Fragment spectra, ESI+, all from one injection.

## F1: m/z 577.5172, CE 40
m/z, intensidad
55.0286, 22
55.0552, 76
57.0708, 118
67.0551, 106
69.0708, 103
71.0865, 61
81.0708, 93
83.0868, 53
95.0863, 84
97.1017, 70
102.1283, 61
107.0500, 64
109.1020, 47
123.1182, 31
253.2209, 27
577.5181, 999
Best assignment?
Small ions: 109.1020 C8H13+, 107.0500 C7H7O+, 102.1283 C6H16N+, 97.1017 C7H13+, 95.0863 C7H11+, 81.0708 C6H9+, 71.0865 C5H11+, 69.0708 C5H9+, 67.0551 C5H7+. RT 7.7 min.

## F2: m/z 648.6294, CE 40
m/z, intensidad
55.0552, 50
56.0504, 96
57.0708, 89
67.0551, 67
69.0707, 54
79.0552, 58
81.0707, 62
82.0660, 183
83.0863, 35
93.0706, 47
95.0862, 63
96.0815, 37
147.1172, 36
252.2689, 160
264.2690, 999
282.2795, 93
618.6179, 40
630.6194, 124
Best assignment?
The ion is C42H82NO3+. The spectrum may be mixed. RT 7.7 min.

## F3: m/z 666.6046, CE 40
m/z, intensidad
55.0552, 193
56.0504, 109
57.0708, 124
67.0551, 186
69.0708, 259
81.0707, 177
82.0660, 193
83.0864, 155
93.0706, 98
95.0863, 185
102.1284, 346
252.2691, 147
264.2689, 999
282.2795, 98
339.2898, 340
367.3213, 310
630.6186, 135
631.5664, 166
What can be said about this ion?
Ion formula probably C41H80NO5+. RT 7.7 min.

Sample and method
Organism: Homo sapiens; Rickettsia parkeri
Instrument: Thermo Q Exactive HF hybrid Orbitrap
Sample metadata: time: 4 days; strain: A549; material: A549 cells; treatment: Rickettsia parkeri infection
Project: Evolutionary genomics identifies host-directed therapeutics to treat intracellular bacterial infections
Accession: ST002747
